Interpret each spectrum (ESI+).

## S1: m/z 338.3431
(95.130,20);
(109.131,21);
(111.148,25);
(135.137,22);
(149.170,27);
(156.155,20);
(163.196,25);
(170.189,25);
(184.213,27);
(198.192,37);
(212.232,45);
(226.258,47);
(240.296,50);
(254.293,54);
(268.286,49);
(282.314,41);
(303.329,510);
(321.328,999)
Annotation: Ion formula probably C22H44NO+. This scan alone may not settle the call. Some main peaks are unassigned, so the spectrum may be mixed. Observed at 817 s.

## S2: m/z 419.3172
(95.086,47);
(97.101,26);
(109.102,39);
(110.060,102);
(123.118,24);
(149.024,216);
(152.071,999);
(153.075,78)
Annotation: Ion formula probably C26H43O4+. Some main peaks are unassigned, so the spectrum may be mixed. Observed at 817 s.

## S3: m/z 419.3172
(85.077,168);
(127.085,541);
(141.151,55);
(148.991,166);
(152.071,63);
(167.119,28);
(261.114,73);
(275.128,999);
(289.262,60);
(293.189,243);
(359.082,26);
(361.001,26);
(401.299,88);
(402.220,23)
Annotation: Ion formula probably C26H43O4+. This scan alone may not settle the call. Observed at 818 s.

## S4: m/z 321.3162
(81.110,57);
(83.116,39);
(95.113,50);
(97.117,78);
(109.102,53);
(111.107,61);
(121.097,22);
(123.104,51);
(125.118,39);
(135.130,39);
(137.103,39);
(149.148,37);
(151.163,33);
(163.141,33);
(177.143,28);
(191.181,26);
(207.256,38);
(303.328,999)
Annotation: Ion formula probably C22H41O+. Another ion of the same compound would help confirm this. Some main peaks are unassigned, so the spectrum may be mixed. Observed at 822 s.

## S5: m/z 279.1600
(95.086,24);
(135.081,21);
(135.118,30);
(137.097,34);
(149.024,999) "C8H5O3+ (C8H18O lost)";
(191.030,26);
(191.106,48) "C12H15O2+ (C4H8O2 lost)";
(192.986,21);
(206.953,20);
(219.188,24);
(221.116,33);
(261.150,30);
(261.222,25);
(279.158,269) "C16H23O4+ precursor"
Annotation: Tentatively Dibutyl phthalate, CCCCOC(=O)c1ccccc1C(=O)OCCCC or a related isomer (C16H22O4, [M+H]+). Observed at 823 s.
Candidates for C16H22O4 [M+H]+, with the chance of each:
  Dibutyl phthalate, CCCCOC(=O)c1ccccc1C(=O)OCCCC 0.50
  Diisobutyl phthalate, CC(C)COC(=O)c1ccccc1C(=O)OCC(C)C 0.07
  MEHP, CCCCC(CC)COC(=O)c1ccccc1C(=O)O 0.05
  something else 0.38

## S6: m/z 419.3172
(95.086,50) "C7H11+";
(97.101,28);
(109.101,33);
(110.060,87);
(123.117,23);
(149.024,999) "C8H5O3+";
(152.071,844);
(153.075,69)
Annotation: Ion formula probably C26H43O4+. This scan alone may not settle the call. Observed at 827 s.
Candidates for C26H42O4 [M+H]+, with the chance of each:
  Bis(3,5,5-trimethylhexyl) phthalate, CC(CCOC(=O)c1ccccc1C(=O)OCCC(C)CC(C)(C)C)CC(C)(C)C 0.10
  Diisononyl phthalate, CC(C)CCCCCCOC(=O)c1ccccc1C(=O)OCCCCCCC(C)C 0.09
  bis(4,5,5-trimethylhexyl) benzene-1,2-dicarboxylate, CC(CCCOC(=O)c1ccccc1C(=O)OCCCC(C)C(C)(C)C)C(C)(C)C 0.08
  bis(3,3,5-trimethylhexyl) benzene-1,2-dicarboxylate, CC(C)CC(C)(C)CCOC(=O)c1ccccc1C(=O)OCCC(C)(C)CC(C)C 0.05
  bis(3,5,5-trimethylhexyl) benzene-1,3-dicarboxylate, CC(CCOC(=O)c1cccc(C(=O)OCCC(C)CC(C)(C)C)c1)CC(C)(C)C 0.03
  something else 0.65

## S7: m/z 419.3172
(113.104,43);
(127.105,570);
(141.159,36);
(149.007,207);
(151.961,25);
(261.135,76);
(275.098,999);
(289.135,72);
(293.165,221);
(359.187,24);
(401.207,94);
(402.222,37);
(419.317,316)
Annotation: Ion formula probably C26H43O4+. This scan alone may not settle the call. Some main peaks are unassigned, so the spectrum may be mixed. Observed at 828 s.

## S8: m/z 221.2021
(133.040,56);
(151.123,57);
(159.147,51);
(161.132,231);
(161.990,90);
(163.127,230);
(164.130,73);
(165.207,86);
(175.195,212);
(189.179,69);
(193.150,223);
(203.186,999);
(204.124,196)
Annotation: Neutral losses: CH2O2 to 175.195. Low-mass fragments fit 161.132 C12H17+, 151.123 C9H15N2+. Observed at 829 s.

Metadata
Organism: Homo sapiens
MS platform: LTQ Velos ETD
Clinical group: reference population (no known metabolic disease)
Method: lipidomics LC-MS/MS positive mode
Material: cerebrospinal fluid
Project: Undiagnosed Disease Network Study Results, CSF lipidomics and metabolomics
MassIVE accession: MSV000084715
